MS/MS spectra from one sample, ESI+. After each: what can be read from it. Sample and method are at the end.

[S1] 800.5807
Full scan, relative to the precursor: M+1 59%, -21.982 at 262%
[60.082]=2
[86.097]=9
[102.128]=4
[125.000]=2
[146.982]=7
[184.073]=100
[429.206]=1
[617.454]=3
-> Best ion formula, uncertain: C44H83NO9P+. Likely class: Glycerophospholipids. tR 930 s. CE 30.
Fragment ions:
  86.097 C5H12N+
  184.073 C5H15NO4P+

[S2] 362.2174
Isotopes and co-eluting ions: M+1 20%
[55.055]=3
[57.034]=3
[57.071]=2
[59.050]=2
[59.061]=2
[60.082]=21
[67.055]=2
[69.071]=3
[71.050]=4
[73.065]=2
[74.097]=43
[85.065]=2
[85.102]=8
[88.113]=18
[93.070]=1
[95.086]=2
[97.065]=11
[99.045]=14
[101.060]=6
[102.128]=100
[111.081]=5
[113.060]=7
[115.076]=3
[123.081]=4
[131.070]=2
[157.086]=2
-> Best ion formula, uncertain: C17H32NO7+. tR 930 s. CE 30.
Fragment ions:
  85.102 C6H13+
  97.065 C6H9O+
  99.045 C5H7O2+
  101.060 C5H9O2+
  111.081 C7H11O+
  113.060 C6H9O2+

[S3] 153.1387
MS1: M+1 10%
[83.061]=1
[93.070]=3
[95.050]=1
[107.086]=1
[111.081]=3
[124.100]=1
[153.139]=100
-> Best ion formula, uncertain: C9H17N2+. tR 933 s. CE 30.
Fragment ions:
  83.061 C4H7N2+ (loss of C5H10)
  93.070 C7H9+ (loss of C2H8N2)
  107.086 C8H11+ (loss of CH6N2)
  153.139 C9H17N2+ (precursor)

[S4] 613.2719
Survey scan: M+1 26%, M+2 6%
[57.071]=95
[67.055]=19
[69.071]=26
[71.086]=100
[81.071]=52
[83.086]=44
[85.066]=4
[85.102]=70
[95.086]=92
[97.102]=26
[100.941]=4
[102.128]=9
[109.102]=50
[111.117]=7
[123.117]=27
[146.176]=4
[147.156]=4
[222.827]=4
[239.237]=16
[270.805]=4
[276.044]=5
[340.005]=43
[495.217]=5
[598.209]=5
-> By mass alone: 123.117 C9H15+, 111.117 C8H15+, 109.102 C8H13+, 102.128 C6H16N+, 97.102 C7H13+, 95.086 C7H11+, 85.102 C6H13+, 83.086 C6H11+, 81.071 C6H9+, 71.086 C5H11+, 69.071 C5H9+, 67.055 C5H7+. tR 936 s. CE 30.

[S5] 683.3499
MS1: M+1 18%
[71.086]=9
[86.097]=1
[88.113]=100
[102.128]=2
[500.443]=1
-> By mass alone: 88.113 C5H14N+, 71.086 C5H11+. Formula candidates: C32H51N4O12+ 0.08. tR 936 s. CE 30.

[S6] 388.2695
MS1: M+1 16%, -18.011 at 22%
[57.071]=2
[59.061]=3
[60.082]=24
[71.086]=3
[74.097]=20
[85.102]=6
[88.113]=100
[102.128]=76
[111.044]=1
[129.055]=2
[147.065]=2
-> Best ion formula, uncertain: C20H38NO6+. tR 939 s. CE 30.
Fragment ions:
  85.102 C6H13+

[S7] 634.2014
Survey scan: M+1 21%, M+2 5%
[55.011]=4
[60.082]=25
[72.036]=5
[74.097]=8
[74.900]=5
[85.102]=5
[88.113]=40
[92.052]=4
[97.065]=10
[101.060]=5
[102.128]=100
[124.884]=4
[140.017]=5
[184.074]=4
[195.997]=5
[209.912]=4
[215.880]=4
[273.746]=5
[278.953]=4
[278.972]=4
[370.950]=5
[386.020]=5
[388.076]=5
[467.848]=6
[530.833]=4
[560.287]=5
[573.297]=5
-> By mass alone: 102.128 C6H16N+, 101.060 C5H9O2+, 97.065 C6H9O+, 88.113 C5H14N+, 74.097 C4H12N+, 60.082 C3H10N+. Formula candidates: C36H32N3O6S+ 0.18. tR 939 s. CE 30.

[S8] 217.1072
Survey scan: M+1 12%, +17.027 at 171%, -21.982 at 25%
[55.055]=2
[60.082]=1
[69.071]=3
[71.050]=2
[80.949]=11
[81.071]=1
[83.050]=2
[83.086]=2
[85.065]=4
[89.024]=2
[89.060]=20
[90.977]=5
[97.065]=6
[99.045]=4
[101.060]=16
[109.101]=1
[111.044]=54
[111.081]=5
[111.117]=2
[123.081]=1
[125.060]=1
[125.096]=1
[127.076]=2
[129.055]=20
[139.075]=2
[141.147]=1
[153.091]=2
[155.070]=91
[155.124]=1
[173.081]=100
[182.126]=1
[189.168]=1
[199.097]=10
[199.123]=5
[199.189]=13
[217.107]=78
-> Tentatively Lactone G (AA-DEG), O=C1CCCCC(=O)OCCOCCO1 or a related isomer (C10H16O5, [M+H]+). tR 943 s. CE 30.
Possible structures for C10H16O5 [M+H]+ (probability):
  Lactone G (AA-DEG), O=C1CCCCC(=O)OCCOCCO1 30%
  not listed 70%
Fragment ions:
  89.060 C4H9O2+ (loss of C6H8O3)
  97.065 C6H9O+ (loss of C4H8O4)
  101.060 C5H9O2+ (loss of C5H8O3)
  111.044 C6H7O2+ (loss of C4H10O3)
  111.081 C7H11O+ (loss of C3H6O4)
  129.055 C6H9O3+ (loss of C4H8O2)
  155.070 C8H11O3+ (loss of C2H6O2)
  173.081 C8H13O4+ (loss of C2H4O)
  199.097 C10H15O4+ (loss of H2O)
  217.107 C10H17O5+ (precursor)

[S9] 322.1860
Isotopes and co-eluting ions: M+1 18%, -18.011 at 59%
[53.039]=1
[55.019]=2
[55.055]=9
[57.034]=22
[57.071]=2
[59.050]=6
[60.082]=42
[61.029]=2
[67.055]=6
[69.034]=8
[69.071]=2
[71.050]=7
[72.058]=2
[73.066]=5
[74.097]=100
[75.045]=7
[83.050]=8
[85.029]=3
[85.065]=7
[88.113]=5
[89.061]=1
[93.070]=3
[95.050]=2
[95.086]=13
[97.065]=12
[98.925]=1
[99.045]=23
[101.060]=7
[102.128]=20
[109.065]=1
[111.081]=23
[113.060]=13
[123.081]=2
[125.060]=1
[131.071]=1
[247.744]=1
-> Best ion formula, uncertain: C14H28NO7+. tR 945 s. CE 30.
Fragment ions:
  55.055 C4H7+
  57.034 C3H5O+
  59.050 C3H7O+
  67.055 C5H7+
  69.034 C4H5O+
  71.050 C4H7O+
  73.066 C4H9O+
  75.045 C3H7O2+
  83.050 C5H7O+
  85.065 C5H9O+
  95.086 C7H11+
  97.065 C6H9O+
  99.045 C5H7O2+
  101.060 C5H9O2+
  111.081 C7H11O+
  113.060 C6H9O2+

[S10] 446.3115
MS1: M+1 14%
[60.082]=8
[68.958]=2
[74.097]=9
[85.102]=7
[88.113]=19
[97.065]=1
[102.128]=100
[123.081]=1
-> Formula candidates: C23H44NO7+ 0.89. Under C23H44NO7+: fragment formulas: 102.128 C6H16N+, 88.113 C5H14N+, 85.102 C6H13+, 74.097 C4H12N+, 60.082 C3H10N+. tR 948 s. CE 30.

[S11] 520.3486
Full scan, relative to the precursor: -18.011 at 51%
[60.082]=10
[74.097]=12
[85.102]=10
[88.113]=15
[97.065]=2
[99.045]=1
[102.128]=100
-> Formula candidates: C26H50NO9+ 0.79. Under C26H50NO9+: fragment formulas: 102.128 C6H16N+, 88.113 C5H14N+, 85.102 C6H13+, 74.097 C4H12N+, 60.082 C3H10N+. tR 948 s. CE 30.

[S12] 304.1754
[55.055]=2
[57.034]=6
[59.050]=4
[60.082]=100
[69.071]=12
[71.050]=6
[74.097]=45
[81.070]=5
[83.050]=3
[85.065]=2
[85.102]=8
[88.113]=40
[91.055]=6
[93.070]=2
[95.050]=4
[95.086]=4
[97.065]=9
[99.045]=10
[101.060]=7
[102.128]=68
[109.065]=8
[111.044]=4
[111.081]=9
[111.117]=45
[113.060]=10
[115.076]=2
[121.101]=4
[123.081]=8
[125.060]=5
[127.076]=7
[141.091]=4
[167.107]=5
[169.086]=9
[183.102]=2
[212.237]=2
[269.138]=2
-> Best ion formula, uncertain: C14H26NO6+. The spectrum may be mixed. tR 948 s. CE 30.
Fragment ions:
  57.034 C3H5O+
  69.071 C5H9+
  71.050 C4H7O+
  81.070 C6H9+
  85.102 C6H13+
  91.055 C7H7+
  97.065 C6H9O+
  99.045 C5H7O2+
  101.060 C5H9O2+
  109.065 C7H9O+ (loss of C7H17NO5)
  111.044 C6H7O2+ (loss of C8H19NO4)
  111.081 C7H11O+ (loss of C7H15NO5)
  111.117 C8H15+ (loss of C6H11NO6)
  113.060 C6H9O2+ (loss of C8H17NO4)
  123.081 C8H11O+ (loss of C6H15NO5)
  125.060 C7H9O2+ (loss of C7H17NO4)
  127.076 C7H11O2+ (loss of C7H15NO4)
  141.091 C8H13O2+ (loss of C6H13NO4)
  167.107 C10H15O2+ (loss of C4H11NO4)
  169.086 C9H13O3+ (loss of C5H13NO3)

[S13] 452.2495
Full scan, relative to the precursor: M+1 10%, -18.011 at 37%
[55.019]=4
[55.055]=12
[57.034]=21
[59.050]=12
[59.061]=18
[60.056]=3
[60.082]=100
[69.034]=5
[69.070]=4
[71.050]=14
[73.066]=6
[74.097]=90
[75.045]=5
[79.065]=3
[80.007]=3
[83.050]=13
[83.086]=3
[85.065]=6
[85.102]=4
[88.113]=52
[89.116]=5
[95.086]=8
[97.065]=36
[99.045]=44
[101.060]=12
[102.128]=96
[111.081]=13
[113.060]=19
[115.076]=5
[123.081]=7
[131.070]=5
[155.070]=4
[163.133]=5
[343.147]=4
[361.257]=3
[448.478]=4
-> By mass alone: 131.070 C6H11O3+, 123.081 C8H11O+, 113.060 C6H9O2+, 111.081 C7H11O+, 102.128 C6H16N+, 101.060 C5H9O2+, 99.045 C5H7O2+, 97.065 C6H9O+, 95.086 C7H11+, 88.113 C5H14N+, 85.065 C5H9O+, 83.050 C5H7O+, 74.097 C4H12N+, 73.066 C4H9O+, 71.050 C4H7O+, 69.034 C4H5O+, 59.061 C2H7N2+, 57.034 C3H5O+. tR 948 s. CE 30.

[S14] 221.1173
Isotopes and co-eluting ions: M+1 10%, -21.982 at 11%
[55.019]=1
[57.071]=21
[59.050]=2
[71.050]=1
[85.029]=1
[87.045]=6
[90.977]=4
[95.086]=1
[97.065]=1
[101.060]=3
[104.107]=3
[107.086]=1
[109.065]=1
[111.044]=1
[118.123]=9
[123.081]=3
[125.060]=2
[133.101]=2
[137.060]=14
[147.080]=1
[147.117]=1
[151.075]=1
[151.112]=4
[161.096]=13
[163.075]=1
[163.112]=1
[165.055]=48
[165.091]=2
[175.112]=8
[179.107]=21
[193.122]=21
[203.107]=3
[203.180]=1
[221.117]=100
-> C13H17O3+; most likely C13H16O3 as [M+H]+. No structure assigned. tR 948 s. CE 30.
Fragment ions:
  57.071 C4H9+ (loss of C9H8O3)
  59.050 C3H7O+ (loss of C10H10O2)
  87.045 C4H7O2+ (loss of C9H10O)
  101.060 C5H9O2+ (loss of C8H8O)
  123.081 C8H11O+ (loss of C5H6O2)
  125.060 C7H9O2+ (loss of C6H8O)
  133.101 C10H13+ (loss of C3H4O3)
  137.060 C8H9O2+ (loss of C5H8O)
  151.112 C10H15O+ (loss of C3H2O2)
  161.096 C11H13O+ (loss of C2H4O2)
  165.055 C9H9O3+ (loss of C4H8)
  175.112 C12H15O+ (loss of CH2O2)
  179.107 C11H15O2+ (loss of C2H2O)
  193.122 C12H17O2+ (loss of CO)
  203.107 C13H15O2+ (loss of H2O)
  221.117 C13H17O3+ (precursor)

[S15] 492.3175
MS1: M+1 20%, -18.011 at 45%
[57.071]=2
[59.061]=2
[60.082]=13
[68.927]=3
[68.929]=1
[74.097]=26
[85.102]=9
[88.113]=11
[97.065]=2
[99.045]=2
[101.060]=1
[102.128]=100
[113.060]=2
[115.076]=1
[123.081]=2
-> By mass alone: 102.128 C6H16N+, 88.113 C5H14N+, 85.102 C6H13+, 74.097 C4H12N+. Formula candidates: C24H46NO9+ 0.78. tR 950 s. CE 30.

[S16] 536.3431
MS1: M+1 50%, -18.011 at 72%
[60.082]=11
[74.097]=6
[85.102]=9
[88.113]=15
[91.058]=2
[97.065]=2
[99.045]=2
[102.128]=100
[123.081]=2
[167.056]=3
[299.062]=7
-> By mass alone: 102.128 C6H16N+, 88.113 C5H14N+, 85.102 C6H13+, 74.097 C4H12N+. Formula candidates: C26H50NO10+ 0.83. tR 950 s. CE 30.

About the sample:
Species: Homo sapiens
Acquired on: Thermo Q Exactive Orbitrap
Run details: material: pancreatic cancer cells; strain: MiaPaCa-2; extract: methanol/MTBE/water lipid extraction (upper MTBE phase); chromatography: Reversed phase; Cadenza CD-C18 HPLC column (3.0 μm) 2.0 mm i.d. x 150 mm length (Imtakt, CD025)
Title: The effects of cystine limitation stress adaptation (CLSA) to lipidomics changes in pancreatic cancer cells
